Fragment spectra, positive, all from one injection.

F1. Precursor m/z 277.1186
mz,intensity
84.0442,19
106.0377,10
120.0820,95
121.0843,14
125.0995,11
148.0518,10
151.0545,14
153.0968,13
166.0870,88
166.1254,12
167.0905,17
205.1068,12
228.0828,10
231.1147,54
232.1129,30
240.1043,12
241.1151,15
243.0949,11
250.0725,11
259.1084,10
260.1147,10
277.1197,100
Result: C14H17N2O4+; most likely C14H16N2O4 as [M+H]+. No structure assigned. Likely class: Carboxylic acids and derivatives. (p = 0.84). It comes off at 2.7 min.
Assigned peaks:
- 84.0442 C4H6NO+
- 120.0820 C8H10N+
- 151.0545 C12H7+
- 166.0870 C9H12NO2+
- 231.1147 C13H15N2O2+ loss of CH2O2
- 259.1084 C14H15N2O3+ loss of H2O
- 277.1197 C14H17N2O4+ (precursor)

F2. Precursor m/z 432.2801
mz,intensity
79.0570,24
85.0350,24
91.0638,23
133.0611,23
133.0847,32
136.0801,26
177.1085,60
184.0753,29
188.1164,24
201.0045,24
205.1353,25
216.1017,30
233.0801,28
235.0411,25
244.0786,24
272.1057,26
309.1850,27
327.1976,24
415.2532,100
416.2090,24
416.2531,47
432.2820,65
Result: Ion formula C18H42NO10+; adduct and structure open. A better scan would help confirm this. Some main peaks are unassigned, so the spectrum may be mixed. It comes off at 2.7 min.

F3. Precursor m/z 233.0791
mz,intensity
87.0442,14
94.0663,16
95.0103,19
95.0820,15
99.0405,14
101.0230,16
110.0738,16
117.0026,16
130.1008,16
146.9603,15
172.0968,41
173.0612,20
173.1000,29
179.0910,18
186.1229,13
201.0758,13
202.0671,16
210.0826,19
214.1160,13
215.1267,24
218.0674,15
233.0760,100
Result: Small ions: 94.0663 C6H8N+, 87.0442 C4H7O2+. It comes off at 2.7 min.

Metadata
Organism: Homo sapiens
Acquired on: maXis (Bruker Daltonics maXis series)
Preparation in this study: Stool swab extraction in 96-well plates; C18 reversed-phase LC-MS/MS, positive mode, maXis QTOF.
This injection: material: human stool
Study: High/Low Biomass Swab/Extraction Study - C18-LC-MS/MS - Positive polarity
